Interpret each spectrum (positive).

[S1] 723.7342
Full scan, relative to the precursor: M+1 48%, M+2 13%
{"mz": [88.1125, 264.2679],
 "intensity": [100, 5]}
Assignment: A weak lead: Cer 46:1;O2, C46H91NO3, [M+NH4]+. This scan alone may not settle the call. (p = 0.65). Elutes at 865 s. Energy setting: 40.
Assigned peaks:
- 264.2679 = C18H34N+
- 88.1125 = C5H14N+

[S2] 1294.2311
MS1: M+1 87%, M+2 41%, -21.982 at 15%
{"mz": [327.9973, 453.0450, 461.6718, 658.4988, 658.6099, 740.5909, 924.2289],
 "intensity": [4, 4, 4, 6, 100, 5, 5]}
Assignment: Best ion formula, uncertain: C82H162N2NaO6+. This ion alone may not settle the call. Much of the strong signal is not assigned to this ion. Elutes at 867 s. Energy setting: 40.

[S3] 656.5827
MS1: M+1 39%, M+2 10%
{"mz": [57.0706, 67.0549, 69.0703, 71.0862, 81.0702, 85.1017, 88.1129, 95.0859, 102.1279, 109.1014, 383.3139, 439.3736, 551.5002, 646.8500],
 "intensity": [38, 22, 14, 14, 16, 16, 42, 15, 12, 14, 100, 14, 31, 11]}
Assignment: The ion is C39H78NO6+. (p = 1.00). Elutes at 858 s. Energy setting: 40.
Assigned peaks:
- 109.1014 = C8H13+
- 95.0859 = C7H11+
- 85.1017 = C6H13+
- 81.0702 = C6H9+
- 71.0862 = C5H11+
- 69.0703 = C5H9+
- 67.0549 = C5H7+
- 57.0706 = C4H9+

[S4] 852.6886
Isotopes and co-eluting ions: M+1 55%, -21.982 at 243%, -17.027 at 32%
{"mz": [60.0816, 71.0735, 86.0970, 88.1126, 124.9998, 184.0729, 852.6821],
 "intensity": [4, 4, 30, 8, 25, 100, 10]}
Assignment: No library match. Formula: undetermined. Low-mass fragments fit 88.1126 C5H14N+, 86.0970 C5H12N+. Elutes at 839 s. Energy setting: 40.

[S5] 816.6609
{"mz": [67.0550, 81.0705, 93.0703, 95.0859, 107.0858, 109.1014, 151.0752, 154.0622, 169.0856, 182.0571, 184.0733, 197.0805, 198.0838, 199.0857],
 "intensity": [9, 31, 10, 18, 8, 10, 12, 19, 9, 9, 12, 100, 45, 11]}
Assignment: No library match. Formula: undetermined. Low-mass fragments fit 109.1014 C8H13+, 107.0858 C8H11+, 95.0859 C7H11+, 93.0703 C7H9+, 81.0705 C6H9+, 67.0550 C5H7+. The spectrum may be mixed. Elutes at 866 s. Energy setting: 40.

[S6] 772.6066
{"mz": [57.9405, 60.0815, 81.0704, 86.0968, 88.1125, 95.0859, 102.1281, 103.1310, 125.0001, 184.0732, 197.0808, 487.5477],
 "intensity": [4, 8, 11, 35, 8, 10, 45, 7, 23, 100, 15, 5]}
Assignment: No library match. Formula: undetermined. Low-mass fragments fit 102.1281 C6H16N+, 95.0859 C7H11+, 88.1125 C5H14N+, 86.0968 C5H12N+, 81.0704 C6H9+, 60.0815 C3H10N+. The spectrum may be mixed. Elutes at 845 s. Energy setting: 40.

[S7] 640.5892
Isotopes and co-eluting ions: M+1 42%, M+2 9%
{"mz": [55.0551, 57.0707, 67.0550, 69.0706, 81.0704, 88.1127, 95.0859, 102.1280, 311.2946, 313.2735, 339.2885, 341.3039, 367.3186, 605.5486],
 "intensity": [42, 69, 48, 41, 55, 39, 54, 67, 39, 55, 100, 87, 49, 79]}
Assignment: Best ion formula, uncertain: C39H78NO5+. (p = 0.74). Elutes at 842 s. Energy setting: 40.
Assigned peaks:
- 605.5486 = C39H73O4+ (loss of H2O + NH3)
- 341.3039 = C21H41O3+
- 339.2885 = C21H39O3+
- 313.2735 = C19H37O3+
- 311.2946 = C20H39O2+
- 95.0859 = C7H11+
- 81.0704 = C6H9+
- 69.0706 = C5H9+
- 67.0550 = C5H7+
- 57.0707 = C4H9+
- 55.0551 = C4H7+

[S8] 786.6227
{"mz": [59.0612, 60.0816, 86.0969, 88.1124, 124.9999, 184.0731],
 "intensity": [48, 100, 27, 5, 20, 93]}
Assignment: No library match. Formula: undetermined. Low-mass fragments fit 86.0969 C5H12N+, 60.0816 C3H10N+, 59.0612 C2H7N2+. The spectrum may be mixed. Elutes at 845 s. Energy setting: 40.

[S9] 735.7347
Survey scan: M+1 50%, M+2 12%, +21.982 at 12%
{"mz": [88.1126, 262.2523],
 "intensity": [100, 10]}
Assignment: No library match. Formula candidates: C47H95N2O3+ (score 0.22, explains 83%). Low-mass fragments fit 88.1126 C5H14N+. Elutes at 854 s. Energy setting: 40.

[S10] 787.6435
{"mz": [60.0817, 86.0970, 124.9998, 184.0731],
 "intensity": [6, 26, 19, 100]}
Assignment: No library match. Formula: undetermined. Low-mass fragments fit 86.0970 C5H12N+, 60.0817 C3H10N+. The spectrum may be mixed. Elutes at 846 s. Energy setting: 40.

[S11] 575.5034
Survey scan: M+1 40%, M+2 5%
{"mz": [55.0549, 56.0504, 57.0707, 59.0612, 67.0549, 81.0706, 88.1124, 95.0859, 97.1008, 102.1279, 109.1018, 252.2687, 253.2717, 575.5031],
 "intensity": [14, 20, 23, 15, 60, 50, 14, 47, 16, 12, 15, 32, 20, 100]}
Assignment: Best ion formula, uncertain: C37H67O4+. This spectrum alone may not be enough to confirm it. (p = 0.64). Elutes at 848 s. Energy setting: 40.
Assigned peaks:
- 575.5031 = precursor
- 109.1018 = C8H13+
- 97.1008 = C7H13+
- 95.0859 = C7H11+
- 81.0706 = C6H9+
- 67.0549 = C5H7+
- 57.0707 = C4H9+
- 55.0549 = C4H7+

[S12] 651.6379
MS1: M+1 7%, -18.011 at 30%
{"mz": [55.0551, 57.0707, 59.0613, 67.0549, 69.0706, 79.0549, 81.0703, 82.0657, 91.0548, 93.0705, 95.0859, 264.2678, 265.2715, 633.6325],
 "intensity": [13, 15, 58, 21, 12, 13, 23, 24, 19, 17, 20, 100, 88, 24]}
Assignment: Ion C41H83N2O3+, likely [M+H]+ of C41H82N2O3; structure open. This scan alone may not settle the call. (p = 0.86). Elutes at 850 s. Energy setting: 40.
Chance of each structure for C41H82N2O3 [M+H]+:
- CCCCCCCCCCCCCC=CC(O)C(CO)NC(=O)CCCCCCCCCCCCCCCCCCCCCCN (in silico), p=0.10
- other, p=0.90
Assigned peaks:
- 633.6325 = C41H81N2O2+ (loss of H2O)
- 264.2678 = C18H34N+
- 95.0859 = C7H11+
- 93.0705 = C7H9+
- 91.0548 = C7H7+
- 82.0657 = C5H8N+
- 81.0703 = C6H9+
- 79.0549 = C6H7+
- 69.0706 = C5H9+
- 67.0549 = C5H7+
- 59.0613 = C2H7N2+
- 57.0707 = C4H9+
- 55.0551 = C4H7+

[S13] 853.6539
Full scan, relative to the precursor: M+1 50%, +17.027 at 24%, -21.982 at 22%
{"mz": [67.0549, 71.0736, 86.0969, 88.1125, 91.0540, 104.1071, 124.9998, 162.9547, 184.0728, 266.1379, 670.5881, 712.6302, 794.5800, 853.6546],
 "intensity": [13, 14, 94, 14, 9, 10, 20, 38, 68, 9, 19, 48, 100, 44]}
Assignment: Best ion formula, uncertain: C49H91NO8P+. The selected precursor is its M+1 isotope peak. (p = 0.81). Elutes at 843 s. Energy setting: 40.

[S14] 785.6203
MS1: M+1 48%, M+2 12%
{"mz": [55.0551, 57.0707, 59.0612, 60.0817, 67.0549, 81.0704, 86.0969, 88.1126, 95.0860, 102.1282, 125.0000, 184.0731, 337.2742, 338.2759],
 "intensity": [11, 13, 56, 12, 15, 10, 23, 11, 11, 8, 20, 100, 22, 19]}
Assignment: Probably PE O-40:3, C45H86NO7P, as [M+H]+. The selected precursor is its M+1 isotope peak. (p = 0.70). Elutes at 846 s. Energy setting: 40.

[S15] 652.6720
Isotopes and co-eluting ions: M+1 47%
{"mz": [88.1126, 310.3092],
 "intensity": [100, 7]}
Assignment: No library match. Formula candidates: C46H86N+ (score 0.26, explains 53%). Low-mass fragments fit 88.1126 C5H14N+. Elutes at 857 s. Energy setting: 40.

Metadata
Source: Mus musculus
MS platform: Thermo Q Exactive Plus Orbitrap
This injection: method: positive ion mode, reversed phase C18; material: heart; genotype: Fgf21 floxed control (wild type); time: 2 weeks post-surgery; treatment: transverse aortic constriction; sample source: Heart
Dataset: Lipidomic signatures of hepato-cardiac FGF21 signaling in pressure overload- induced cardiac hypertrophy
